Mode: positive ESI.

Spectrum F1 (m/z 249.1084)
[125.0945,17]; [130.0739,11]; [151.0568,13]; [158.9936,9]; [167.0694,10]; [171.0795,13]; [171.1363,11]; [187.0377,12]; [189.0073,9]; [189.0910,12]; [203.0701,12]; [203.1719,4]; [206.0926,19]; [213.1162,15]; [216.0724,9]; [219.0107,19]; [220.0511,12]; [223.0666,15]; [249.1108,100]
Best ion formula, uncertain: C12H18NaO4+. A better scan would help confirm this. Retention time: 147 s.

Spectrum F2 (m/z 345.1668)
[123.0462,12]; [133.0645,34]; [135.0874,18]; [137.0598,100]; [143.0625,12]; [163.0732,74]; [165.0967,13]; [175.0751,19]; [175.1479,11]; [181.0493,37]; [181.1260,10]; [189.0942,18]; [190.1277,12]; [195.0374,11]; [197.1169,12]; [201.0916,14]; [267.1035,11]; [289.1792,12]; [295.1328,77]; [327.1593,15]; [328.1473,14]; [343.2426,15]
Best ion formula, uncertain: C20H25O5+. Retention time: 177 s.
Peak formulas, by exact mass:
327.1593 C20H23O4+ (H2O lost)
295.1328 C19H19O3+ (CH6O2 lost)
289.1792 C18H25O3+ (C2O2 lost)
201.0916 C13H13O2+
197.1169 C11H17O3+
181.0493 C9H9O4+
175.1479 C13H19+
175.0751 C11H11O2+
137.0598 C8H9O2+
133.0645 C9H9O+
Candidates, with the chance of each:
Secoisolariciresinol, COc1cc(CC(CO)C(CO)Cc2ccc(O)c(OC)c2)ccc1O as [M+H-H2O]+ (0.10)
3,4-Divanillyltetrahydrofuran, COc1cc(CC2COCC2Cc2ccc(O)c(OC)c2)ccc1O as [M+H]+ (0.08)
something else (0.82)

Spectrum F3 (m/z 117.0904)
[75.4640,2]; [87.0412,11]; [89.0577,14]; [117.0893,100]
Best ion formula, uncertain: C6H13O2+. A better scan would help confirm this. Retention time: 206 s.

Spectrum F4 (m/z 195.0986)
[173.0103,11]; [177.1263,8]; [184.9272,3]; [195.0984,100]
Composition C9H16NaO3+; not identified further. A better scan would help confirm this. Retention time: 225 s.

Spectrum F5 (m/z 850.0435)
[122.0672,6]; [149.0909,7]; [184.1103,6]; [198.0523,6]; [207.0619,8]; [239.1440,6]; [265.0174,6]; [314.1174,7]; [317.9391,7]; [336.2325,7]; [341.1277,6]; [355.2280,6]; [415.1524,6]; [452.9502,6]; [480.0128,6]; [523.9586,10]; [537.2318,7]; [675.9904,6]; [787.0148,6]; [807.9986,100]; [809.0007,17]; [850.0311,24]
Mass differences fit C3H6 to 807.9986. By mass alone: 149.0909 C5H13N2O3+. Retention time: 256 s.

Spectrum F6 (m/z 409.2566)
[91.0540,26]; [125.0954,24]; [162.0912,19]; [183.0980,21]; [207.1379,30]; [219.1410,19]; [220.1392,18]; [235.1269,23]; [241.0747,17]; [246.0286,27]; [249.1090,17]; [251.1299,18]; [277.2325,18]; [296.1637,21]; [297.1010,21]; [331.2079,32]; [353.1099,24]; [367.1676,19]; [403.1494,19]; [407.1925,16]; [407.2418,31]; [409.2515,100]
Mass differences fit C6H6 to 331.2079. By mass alone: 91.0540 C7H7+. Retention time: 304 s.

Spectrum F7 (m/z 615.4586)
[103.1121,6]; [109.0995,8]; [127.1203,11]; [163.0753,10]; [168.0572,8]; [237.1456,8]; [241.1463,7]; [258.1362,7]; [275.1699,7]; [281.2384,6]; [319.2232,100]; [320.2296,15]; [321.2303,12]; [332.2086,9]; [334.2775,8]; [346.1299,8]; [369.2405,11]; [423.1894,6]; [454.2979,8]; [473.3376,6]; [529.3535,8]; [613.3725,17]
Composition C36H64NaO6+; not identified further. A better scan would help confirm this. Retention time: 357 s.
Peak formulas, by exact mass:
529.3535 C30H50NaO6+ (C6H14 lost)
369.2405 C22H34NaO3+
319.2232 C18H32NaO3+
237.1456 C12H22NaO3+
163.0753 C10H11O2+
103.1121 C6H15O+

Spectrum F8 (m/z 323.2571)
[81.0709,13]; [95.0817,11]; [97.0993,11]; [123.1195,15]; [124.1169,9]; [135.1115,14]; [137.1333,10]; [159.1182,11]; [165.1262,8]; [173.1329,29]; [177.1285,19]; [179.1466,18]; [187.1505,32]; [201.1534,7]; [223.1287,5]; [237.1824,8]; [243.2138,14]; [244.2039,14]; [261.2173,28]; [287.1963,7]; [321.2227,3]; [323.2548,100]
C20H35O3+; most likely C20H34O3 as [M+H]+. No structure assigned. Retention time: 360 s.

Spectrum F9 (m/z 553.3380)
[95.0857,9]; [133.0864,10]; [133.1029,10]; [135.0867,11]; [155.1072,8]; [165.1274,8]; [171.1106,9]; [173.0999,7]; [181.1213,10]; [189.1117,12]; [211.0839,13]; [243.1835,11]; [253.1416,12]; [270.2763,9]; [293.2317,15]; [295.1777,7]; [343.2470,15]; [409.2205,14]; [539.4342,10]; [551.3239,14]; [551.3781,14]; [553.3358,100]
By mass alone: 155.1072 C9H15O2+, 95.0857 C7H11+. Retention time: 379 s.

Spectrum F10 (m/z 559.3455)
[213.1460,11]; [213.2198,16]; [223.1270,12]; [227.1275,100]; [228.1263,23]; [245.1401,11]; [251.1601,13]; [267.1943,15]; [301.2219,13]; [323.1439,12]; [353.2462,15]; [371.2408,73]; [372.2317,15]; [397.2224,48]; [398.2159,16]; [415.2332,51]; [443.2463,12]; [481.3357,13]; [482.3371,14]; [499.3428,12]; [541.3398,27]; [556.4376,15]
Best ion formula, uncertain: C29H51O10+. Retention time: 381 s.
Peak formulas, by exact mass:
541.3398 C29H49O9+ (H2O lost)
415.2332 C21H35O8+
397.2224 C21H33O7+
371.2408 C20H35O6+
267.1943 C16H27O3+
227.1275 C12H19O4+
213.2198 C14H29O+

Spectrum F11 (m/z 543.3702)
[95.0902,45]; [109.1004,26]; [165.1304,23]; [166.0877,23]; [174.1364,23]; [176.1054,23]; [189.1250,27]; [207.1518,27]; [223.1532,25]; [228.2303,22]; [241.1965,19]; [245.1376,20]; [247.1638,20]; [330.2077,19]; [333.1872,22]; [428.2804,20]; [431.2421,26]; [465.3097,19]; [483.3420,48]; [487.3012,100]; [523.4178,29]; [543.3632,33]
Best ion formula, uncertain: C33H51O6+. A better scan would help confirm this. Some main peaks are unassigned, so the spectrum may be mixed. Retention time: 419 s.

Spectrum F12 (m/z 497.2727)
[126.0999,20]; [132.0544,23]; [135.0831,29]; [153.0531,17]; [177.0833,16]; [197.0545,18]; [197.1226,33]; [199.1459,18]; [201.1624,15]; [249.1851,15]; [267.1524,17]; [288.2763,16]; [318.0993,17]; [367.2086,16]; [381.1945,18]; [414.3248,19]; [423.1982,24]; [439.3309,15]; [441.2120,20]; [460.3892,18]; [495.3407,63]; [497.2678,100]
Mass differences fit C4H8 to 441.2120. Retention time: 421 s.

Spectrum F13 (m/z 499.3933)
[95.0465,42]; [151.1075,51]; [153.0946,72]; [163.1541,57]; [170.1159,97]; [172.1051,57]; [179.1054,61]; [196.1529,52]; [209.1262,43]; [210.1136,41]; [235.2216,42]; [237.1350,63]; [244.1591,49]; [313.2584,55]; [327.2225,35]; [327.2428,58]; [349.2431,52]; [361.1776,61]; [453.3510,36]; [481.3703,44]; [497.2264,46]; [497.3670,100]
Mass differences fit C2H6O to 453.3510. By mass alone: 163.1541 C6H19N4O+. Retention time: 449 s.

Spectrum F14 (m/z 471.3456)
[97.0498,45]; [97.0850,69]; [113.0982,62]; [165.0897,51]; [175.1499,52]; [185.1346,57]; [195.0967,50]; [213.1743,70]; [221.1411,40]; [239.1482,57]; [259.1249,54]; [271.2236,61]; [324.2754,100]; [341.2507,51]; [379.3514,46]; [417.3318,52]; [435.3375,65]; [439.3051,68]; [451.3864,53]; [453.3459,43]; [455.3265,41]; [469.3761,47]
Composition C30H47O4+; not identified further. A better scan would help confirm this. Retention time: 452 s.

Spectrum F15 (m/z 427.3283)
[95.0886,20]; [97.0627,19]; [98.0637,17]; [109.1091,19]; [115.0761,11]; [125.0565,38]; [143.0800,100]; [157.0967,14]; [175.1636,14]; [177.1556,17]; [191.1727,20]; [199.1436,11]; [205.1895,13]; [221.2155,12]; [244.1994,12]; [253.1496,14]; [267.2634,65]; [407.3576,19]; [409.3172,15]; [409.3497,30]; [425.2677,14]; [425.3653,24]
Mass differences fit H2O to 409.3172. By mass alone: 115.0761 C6H11O2+. Retention time: 497 s.

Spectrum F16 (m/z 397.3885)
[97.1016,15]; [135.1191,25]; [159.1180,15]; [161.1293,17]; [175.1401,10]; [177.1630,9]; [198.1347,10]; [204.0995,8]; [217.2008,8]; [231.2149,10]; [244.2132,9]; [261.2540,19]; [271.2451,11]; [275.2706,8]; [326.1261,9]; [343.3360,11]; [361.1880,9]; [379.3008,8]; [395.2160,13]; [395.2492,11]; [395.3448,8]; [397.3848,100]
By mass alone: 97.1016 C7H13+. Retention time: 501 s.

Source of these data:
Acquired on: maXis
Run type: blank
Dataset: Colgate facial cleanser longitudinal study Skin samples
